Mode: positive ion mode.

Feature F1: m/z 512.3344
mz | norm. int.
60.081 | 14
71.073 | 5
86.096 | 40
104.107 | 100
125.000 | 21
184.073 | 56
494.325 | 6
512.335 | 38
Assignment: A weak lead: LPC 16:0;O, C24H50NO8P, [M+H]+. Estimated probability 0.98. It comes off at 426 s.
Peaks:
m/z 60.081 C3H10N+
m/z 86.096 C5H12N+
m/z 104.107 C5H14NO+
m/z 125.000 C2H6O4P+
m/z 184.073 C5H15NO4P+
m/z 494.325 C24H49NO7P+ loss of H2O
m/z 512.335 precursor

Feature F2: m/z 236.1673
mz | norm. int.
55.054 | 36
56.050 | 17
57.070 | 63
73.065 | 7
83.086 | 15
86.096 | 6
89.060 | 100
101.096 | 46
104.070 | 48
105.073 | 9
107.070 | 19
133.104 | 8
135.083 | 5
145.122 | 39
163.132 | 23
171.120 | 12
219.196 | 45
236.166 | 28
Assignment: Tentative formulas, best first: C11H26NO2S+ (score 0.49, explains 80%). By mass alone: 145.122 C8H17O2+, 104.070 C4H10NO2+, 101.096 C6H13O+, 89.060 C4H9O2+, 86.096 C5H12N+, 73.065 C4H9O+, 57.070 C4H9+. Commonly read as 89.060 (polyethylene glycol unit), though other structures fit. It comes off at 427 s.

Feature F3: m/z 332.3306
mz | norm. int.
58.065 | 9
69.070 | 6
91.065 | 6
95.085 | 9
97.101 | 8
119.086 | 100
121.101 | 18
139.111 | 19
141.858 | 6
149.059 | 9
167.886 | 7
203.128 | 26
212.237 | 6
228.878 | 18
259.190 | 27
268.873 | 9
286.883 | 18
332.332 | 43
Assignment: Tentatively dodecyl-[(4-ethylphenyl)methyl]-dimethylazanium, CCCCCCCCCCCC[N+](C)(C)Cc1ccc(CC)cc1 or a related isomer (C23H42N, [M]+). Class: Benzene and substituted derivatives. A better scan would help confirm this. Estimated probability 0.67. It comes off at 424 s.
Possible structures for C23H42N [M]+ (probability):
dodecyl-[(4-ethylphenyl)methyl]-dimethylazanium, CCCCCCCCCCCC[N+](C)(C)Cc1ccc(CC)cc1: 0.67
not listed: 0.33
Peaks:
m/z 58.065 C3H8N+
m/z 69.070 C5H9+
m/z 95.085 C7H11+
m/z 97.101 C7H13+
m/z 119.086 C9H11+
m/z 121.101 C9H13+
m/z 212.237 C14H30N+ loss of C9H12
m/z 332.332 precursor

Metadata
Sample origin: Mus musculus
MS platform: Q Exactive
Extract: 70% methanol
Genotype: wild type
Material: feces
Title: BAAT knockout mouse metabolome
Accession: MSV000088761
